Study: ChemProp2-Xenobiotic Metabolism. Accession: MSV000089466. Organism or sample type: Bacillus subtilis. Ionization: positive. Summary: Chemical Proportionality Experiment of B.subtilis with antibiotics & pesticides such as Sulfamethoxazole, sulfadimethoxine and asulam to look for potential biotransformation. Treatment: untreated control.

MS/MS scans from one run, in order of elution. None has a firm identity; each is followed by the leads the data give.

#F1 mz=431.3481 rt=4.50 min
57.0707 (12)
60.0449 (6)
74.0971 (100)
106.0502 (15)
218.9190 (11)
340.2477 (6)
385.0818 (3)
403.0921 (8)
Low-mass fragments fit 106.0502 C3H8NO3+, 60.0449 C2H6NO+. No confident formula. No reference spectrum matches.

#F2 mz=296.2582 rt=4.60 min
57.0707 (6) C4H9+
57.9036 (4)
58.0442 (4)
72.0815 (5) C4H10N+
74.0970 (10) C4H12N+
84.0449 (14) C4H6NO+
84.0814 (8) C5H10N+
98.0604 (14) C5H8NO+
291.7973 (4)
296.2590 (100) precursor
Best ion formula, uncertain: C18H34NO2+.

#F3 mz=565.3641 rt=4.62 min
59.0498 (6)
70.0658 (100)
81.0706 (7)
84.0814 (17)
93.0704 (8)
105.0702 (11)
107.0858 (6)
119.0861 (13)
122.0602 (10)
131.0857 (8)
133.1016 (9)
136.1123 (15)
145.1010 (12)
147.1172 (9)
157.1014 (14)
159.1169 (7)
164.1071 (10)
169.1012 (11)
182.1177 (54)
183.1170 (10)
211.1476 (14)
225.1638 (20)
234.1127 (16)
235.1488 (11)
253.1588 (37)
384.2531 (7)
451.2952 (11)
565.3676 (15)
Low-mass fragments fit 169.1012 C13H13+, 164.1071 C10H14NO+, 159.1169 C12H15+, 157.1014 C12H13+, 147.1172 C11H15+, 136.1123 C9H14N+, 133.1016 C10H13+, 131.0857 C10H11+, 122.0602 C7H8NO+, 119.0861 C9H11+, 107.0858 C8H11+, 105.0702 C8H9+, 93.0704 C7H9+, 84.0814 C5H10N+. Possible markers: 84.0814 (lysine or pipecolate immonium). No confident formula. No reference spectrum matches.

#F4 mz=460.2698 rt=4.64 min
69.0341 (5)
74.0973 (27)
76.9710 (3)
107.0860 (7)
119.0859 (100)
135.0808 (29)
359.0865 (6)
Ranked ion formulas (unconfirmed): C26H38NO6+, score 0.54. Assuming C26H38NO6+: fragments: 135.0808 C9H11O+, 119.0859 C9H11+, 107.0860 C8H11+, 74.0973 C4H12N+, 69.0341 C4H5O+. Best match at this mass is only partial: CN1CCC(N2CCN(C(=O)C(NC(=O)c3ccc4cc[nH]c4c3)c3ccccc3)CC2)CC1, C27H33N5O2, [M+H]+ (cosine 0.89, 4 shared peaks).

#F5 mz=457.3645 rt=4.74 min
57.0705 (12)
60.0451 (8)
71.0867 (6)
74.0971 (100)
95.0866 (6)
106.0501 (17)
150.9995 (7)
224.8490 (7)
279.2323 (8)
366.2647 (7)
Low-mass fragments fit 106.0501 C3H8NO3+, 57.0705 C4H9+. No confident formula. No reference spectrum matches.

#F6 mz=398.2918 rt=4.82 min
56.0503 (23) C3H6N+
57.0704 (5) C4H9+
67.0549 (8) C5H7+
71.0861 (18) C5H11+
74.0607 (69) C3H8NO+
74.0969 (20) C4H12N+
79.0553 (5) C6H7+
81.0704 (10) C6H9+
86.9782 (5)
93.0703 (6) C7H9+
95.0860 (8) C7H11+
99.0807 (17) C6H11O+
102.0556 (57) C4H8NO2+
107.0859 (5) C8H11+
120.0659 (100) C4H10NO3+
133.1010 (4) C10H13+
145.8466 (5)
147.1168 (15) C11H15+
163.1479 (5) C12H19+
165.1278 (7) C11H17O+
268.7950 (4)
279.2305 (8)
281.2295 (5)
303.3240 (10)
380.2798 (16) C22H38NO4+
Likely formula C22H39NO5 ([M+H]+, ion C22H40NO5+). Class: Carboxylic acids and derivatives.

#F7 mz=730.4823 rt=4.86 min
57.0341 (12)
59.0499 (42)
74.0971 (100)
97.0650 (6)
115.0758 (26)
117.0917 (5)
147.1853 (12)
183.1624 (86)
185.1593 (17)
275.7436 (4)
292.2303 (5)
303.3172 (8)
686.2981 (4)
Low-mass fragments fit 115.0758 C6H11O2+, 97.0650 C6H9O+, 57.0341 C3H5O+. No confident formula. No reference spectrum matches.

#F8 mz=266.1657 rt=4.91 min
69.0709 (6) C5H9+
81.0703 (7) C6H9+
83.0862 (5) C6H11+
95.0859 (7) C7H11+
109.1015 (6) C8H13+
216.7504 (4)
223.1099 (5) C14H13N3+•
224.1182 (26) C14H14N3+
266.1657 (100) precursor
Likely formula C17H19N3 ([M+H]+, ion C17H20N3+). This scan alone may not settle the call.

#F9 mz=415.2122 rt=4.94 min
57.0706 (5) C4H9+
74.0970 (23)
78.0768 (3)
94.9635 (4)
119.0858 (19) C9H11+
133.0650 (100) C9H9O+
176.0157 (48)
220.7568 (14)
355.1524 (4)
357.1445 (8)
358.7954 (4)
Likely formula C24H30O6 ([M+H]+, ion C24H31O6+). This scan alone may not settle the call.
Chance of each structure for C24H30O6 [M+H]+: Dimethyldibenzylidene sorbitol, Cc1ccc(C2OC3COC(c4ccc(C)c(C)c4)OC3C(C(O)CO)O2)cc1C, p=0.16 | Cc1ccc(C2OCC(C3OC(c4ccc(C)c(C)c4)OC3C(O)CO)O2)cc1C, p=0.05 | CCc1ccc(C2OC3COC(c4ccc(CC)cc4)OC3C(C(O)CO)O2)cc1, p=0.04 | Cc1cc(C)cc(C2OC3COC(c4cc(C)cc(C)c4)OC3C(C(O)CO)O2)c1, p=0.03 | Cc1ccc(C2OC3COC(c4ccc(C)cc4C)OC3C(C(O)CO)O2)c(C)c1, p=0.03 | not listed, p=0.69

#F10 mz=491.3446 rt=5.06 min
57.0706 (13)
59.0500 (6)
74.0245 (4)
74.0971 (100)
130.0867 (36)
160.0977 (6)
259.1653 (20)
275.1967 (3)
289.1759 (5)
Low-mass fragments fit 160.0977 C7H14NO3+, 130.0867 C6H12NO2+. No confident formula. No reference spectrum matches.

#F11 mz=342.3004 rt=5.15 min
55.0549 (3)
57.0707 (32) C4H9+
60.0452 (11) C2H6NO+
62.0607 (13) C2H8NO+
71.0863 (10) C5H11+
74.0971 (100) C4H12N+
85.1016 (4)
106.0503 (22) C3H8NO3+
121.1020 (4) C9H13+
226.2537 (4)
244.2632 (29) C15H34NO+
298.3132 (4)
299.8770 (4)
324.3253 (6)
Likely formula C20H39NO3 ([M+H]+, ion C20H40NO3+).

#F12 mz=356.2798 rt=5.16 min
55.0550 (3)
56.0502 (17) C3H6N+
67.0549 (4)
69.0704 (5) C5H9+
74.0607 (57) C3H8NO+
74.0971 (11) C4H12N+
81.0704 (5) C6H9+
83.0859 (5) C6H11+
95.0862 (4)
102.0554 (48) C4H8NO2+
120.0658 (100) C4H10NO3+
121.1013 (4)
135.1167 (3)
158.0604 (5)
A weak lead: FA 16:1 amide of threonine, C20H37NO4, [M+H]+.

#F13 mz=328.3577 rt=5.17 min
57.0706 (16) C4H9+
62.0608 (24) C2H8NO+
71.0862 (10) C5H11+
74.0967 (2) C4H12N+
82.0869 (1)
85.1017 (8) C6H13+
118.1230 (8) C6H16NO+
154.0029 (1)
155.0002 (5)
156.0194 (1)
157.0158 (7)
171.0140 (7)
172.0138 (10)
173.0108 (35)
196.0270 (2)
221.0835 (1)
222.1042 (1)
223.0994 (5)
238.1006 (3)
239.0948 (15)
254.2837 (3)
272.2948 (37) C17H38NO+
305.1796 (9)
310.3119 (1)
328.3574 (100) precursor
Likely formula C21H45NO ([M+H]+, ion C21H46NO+). Class: Organonitrogen compounds. This scan alone may not settle the call.

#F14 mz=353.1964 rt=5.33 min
55.0186 (4) C3H3O+
55.0549 (5) C4H7+
57.0342 (6) C3H5O+
57.0706 (5) C4H9+
61.0290 (6) C2H5O2+
67.0548 (10) C5H7+
69.0340 (6) C4H5O+
69.0705 (10) C5H9+
71.0499 (12) C4H7O+
79.0548 (5) C6H7+
81.0705 (13) C6H9+
83.0495 (8) C5H7O+
83.0858 (7) C6H11+
85.0289 (6) C4H5O2+
90.0556 (15)
90.9772 (4)
91.0544 (5) C7H7+
93.0703 (7) C7H9+
95.0857 (4) C7H11+
97.0651 (4) C6H9O+
109.0651 (9) C7H9O+
111.0809 (29) C7H11O+
127.0758 (6) C7H11O2+
147.0805 (100) C10H11O+
153.0909 (11) C9H13O2+
165.0909 (10) C10H13O2+
171.1019 (6) C9H15O3+
217.2559 (7)
Likely formula C19H28O6 ([M+H]+, ion C19H29O6+).

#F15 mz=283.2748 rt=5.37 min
55.0550 (18) C4H7+
57.0706 (16) C4H9+
67.0549 (4) C5H7+
69.0705 (28) C5H9+
71.0862 (8) C5H11+
73.0401 (3)
81.0705 (8) C6H9+
83.0861 (23) C6H11+
85.1016 (4) C6H13+
95.0860 (11) C7H11+
97.1017 (12) C7H13+
109.1014 (13) C8H13+
111.1172 (4)
123.1170 (6) C9H15+
133.1017 (3)
240.2686 (100) C16H34N+
241.1582 (4)
Likely formula C17H34N2O ([M+H]+, ion C17H35N2O+).
Chance of each structure for C17H34N2O [M+H]+: [(Z)-hexadec-7-enyl]urea, CCCCCCCCC=CCCCCCCNC(N)=O, p=0.44 | not listed, p=0.56

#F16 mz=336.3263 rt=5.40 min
55.0550 (39) C4H7+
57.0707 (34) C4H9+
67.0549 (57) C5H7+
69.0706 (82) C5H9+
71.0862 (21) C5H11+
81.0705 (86) C6H9+
83.0862 (68) C6H11+
93.0705 (19) C7H9+
95.0860 (100) C7H11+
97.0652 (12) C6H9O+
97.1017 (50) C7H13+
100.0759 (12) C5H10NO+
107.0856 (13) C8H11+
109.1017 (62) C8H13+
111.0814 (15) C7H11O+
111.1171 (17) C8H15+
112.0506 (13)
114.0915 (13) C6H12NO+
119.0856 (12) C9H11+
121.1015 (31) C9H13+
123.1173 (25) C9H15+
133.1012 (25) C10H13+
135.1171 (24) C10H15+
147.1167 (15) C11H15+
149.1323 (13) C11H17+
161.1321 (12) C12H17+
301.2890 (19) C22H37+
319.2992 (38)
A weak lead: FA 22:2 amide, C22H41NO, [M+H]+.

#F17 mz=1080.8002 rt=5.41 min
81.0703 (5) C6H9+
87.0449 (15) C4H7O2+
97.0648 (6) C6H9O+
99.0810 (23) C6H11O+
101.0964 (11) C6H13O+
115.0757 (26) C6H11O2+
117.0913 (100) C6H13O2+
157.1224 (6) C9H17O2+
175.1327 (24) C9H19O3+
233.1760 (4) C12H25O4+
303.9658 (3)
311.2443 (3)
364.2652 (3)
470.1006 (3)
[M+NH4]+ of C54H110O19; best candidate, uncertain: CC(O)COC(C)COC(C)COC(C)COC(C)COC(C)COC(C)COC(C)COC(C)COC(C)COC(C)COC(C)COC(C)COC(C)COC(C)COC(C)COC(C)COC(C)CO. Class: Organooxygen compounds.
Chance of each structure for C54H110O19 [M+NH4]+: CC(O)COC(C)COC(C)COC(C)COC(C)COC(C)COC(C)COC(C)COC(C)COC(C)COC(C)COC(C)COC(C)COC(C)COC(C)COC(C)COC(C)COC(C)CO, p=0.64 | not listed, p=0.36

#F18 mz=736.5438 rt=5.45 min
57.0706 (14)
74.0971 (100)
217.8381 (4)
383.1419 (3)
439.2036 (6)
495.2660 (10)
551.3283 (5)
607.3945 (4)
Low-mass fragments fit 74.0971 C4H12N+. Ranked ion formulas (unconfirmed): C46H75NO4P+, score 0.23. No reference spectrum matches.

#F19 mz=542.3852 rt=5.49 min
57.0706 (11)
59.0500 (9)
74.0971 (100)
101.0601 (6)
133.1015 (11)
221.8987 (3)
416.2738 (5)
Low-mass fragments fit 133.1015 C10H13+, 101.0601 C5H9O2+. No confident formula. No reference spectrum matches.
